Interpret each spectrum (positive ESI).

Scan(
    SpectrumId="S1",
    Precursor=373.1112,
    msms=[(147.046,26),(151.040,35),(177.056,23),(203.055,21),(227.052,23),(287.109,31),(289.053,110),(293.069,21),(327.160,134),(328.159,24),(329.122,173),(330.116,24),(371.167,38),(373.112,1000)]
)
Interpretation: Ion formula probably C14H22NaO10+. This scan alone may not settle the call. Estimated probability 0.80. Observed at 78 s.
Peaks:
- m/z 373.112 C14H22NaO10+ precursor
- m/z 329.122 C13H22NaO8+
- m/z 289.053 C9H14NaO9+
- m/z 287.109 C11H20NaO7+
- m/z 227.052 C8H12NaO6+
- m/z 177.056 C10H9O3+
- m/z 151.040 C8H7O3+
- m/z 147.046 C9H7O2+

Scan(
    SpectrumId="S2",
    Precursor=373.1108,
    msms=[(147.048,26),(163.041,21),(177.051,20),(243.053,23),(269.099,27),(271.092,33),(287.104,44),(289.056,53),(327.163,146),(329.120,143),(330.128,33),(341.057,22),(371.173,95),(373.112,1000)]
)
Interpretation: Ion formula probably C14H22NaO10+. This scan alone may not settle the call. Observed at 79 s.

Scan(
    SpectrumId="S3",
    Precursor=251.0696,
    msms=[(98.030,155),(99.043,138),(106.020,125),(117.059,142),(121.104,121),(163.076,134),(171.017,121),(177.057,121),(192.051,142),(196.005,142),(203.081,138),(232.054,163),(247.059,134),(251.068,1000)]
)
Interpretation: Ion formula probably C14H12NaO3+. Another ion of the same compound would help confirm this. Some main peaks are unassigned, so the spectrum may be mixed. Observed at 79 s.

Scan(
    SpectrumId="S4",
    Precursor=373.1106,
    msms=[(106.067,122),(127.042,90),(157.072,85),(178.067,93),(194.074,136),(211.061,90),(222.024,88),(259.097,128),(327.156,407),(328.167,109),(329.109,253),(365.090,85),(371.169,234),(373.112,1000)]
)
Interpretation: Ion formula probably C14H22NaO10+. This scan alone may not settle the call. Observed at 80 s.

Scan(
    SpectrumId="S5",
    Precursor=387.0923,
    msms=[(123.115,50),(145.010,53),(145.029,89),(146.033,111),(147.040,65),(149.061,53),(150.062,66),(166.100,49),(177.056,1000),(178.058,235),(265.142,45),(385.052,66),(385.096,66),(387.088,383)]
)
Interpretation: Ion C16H19O11+, likely [M+H]+ of C16H18O11; structure open. This scan alone may not settle the call. Estimated probability 0.92. Observed at 80 s.
Ranked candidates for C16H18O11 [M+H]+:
- O-Feruloylgalactaric acid, COc1cc(C=CC(=O)OC(C(=O)O)C(O)C(O)C(O)C(=O)O)ccc1O (0.26)
- none of these (0.74)
Peaks:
- m/z 177.056 C10H9O3+
- m/z 149.061 C9H9O2+
- m/z 145.029 C9H5O2+

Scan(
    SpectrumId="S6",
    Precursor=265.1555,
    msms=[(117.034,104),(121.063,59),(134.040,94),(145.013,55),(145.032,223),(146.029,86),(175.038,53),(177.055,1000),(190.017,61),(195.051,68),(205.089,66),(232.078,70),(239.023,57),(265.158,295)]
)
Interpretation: Likely Feruloylputrescine, COc1cc(C=CC(=O)NCCCCN)ccc1O or a close isomer (C14H20N2O3, [M+H]+). This scan alone may not settle the call. Estimated probability 0.70. Observed at 83 s.
Ranked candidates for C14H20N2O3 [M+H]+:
- Feruloylputrescine, COc1cc(C=CC(=O)NCCCCN)ccc1O (0.38)
- COc1ccc(C=CC(=O)NCCCCN)cc1O (0.17)
- none of these (0.45)
Peaks:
- m/z 265.158 C14H21N2O3+ precursor
- m/z 177.055 C10H9O3+
- m/z 121.063 C3H9N2O3+
- m/z 117.034 C8H5O+

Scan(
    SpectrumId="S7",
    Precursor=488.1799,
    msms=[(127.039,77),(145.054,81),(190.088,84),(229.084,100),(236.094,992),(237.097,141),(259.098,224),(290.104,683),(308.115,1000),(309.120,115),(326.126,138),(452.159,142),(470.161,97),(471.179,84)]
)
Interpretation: Ion C21H30NO12+, likely [M+H]+ of C21H29NO12; structure open. Estimated probability 0.86. Observed at 84 s.
Peaks:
- m/z 452.159 C21H26NO10+
- m/z 326.126 C15H20NO7+
- m/z 308.115 C15H18NO6+
- m/z 290.104 C15H16NO5+
- m/z 259.098 C15H15O4+
- m/z 236.094 C12H14NO4+
- m/z 190.088 C11H12NO2+
- m/z 127.039 C6H7O3+

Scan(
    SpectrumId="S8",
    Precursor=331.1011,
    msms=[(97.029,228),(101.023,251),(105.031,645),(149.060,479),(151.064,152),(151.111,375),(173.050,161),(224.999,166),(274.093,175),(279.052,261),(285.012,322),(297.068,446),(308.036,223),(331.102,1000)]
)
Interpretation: Composition C12H20NaO9+; not identified further. Another ion of the same compound would help confirm this. Observed at 84 s.

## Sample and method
Source: Citrus sinensis
Instrument: maXis 4G
Preparation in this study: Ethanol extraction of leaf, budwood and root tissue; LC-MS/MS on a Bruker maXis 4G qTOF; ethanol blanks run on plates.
Material: Budwood
Genotype: rootstock Sour Orange
Health: Sick
Disease rating: 4
Strain: Parson Brown scion
Extract: ethanol
Setting: orchard grove
Data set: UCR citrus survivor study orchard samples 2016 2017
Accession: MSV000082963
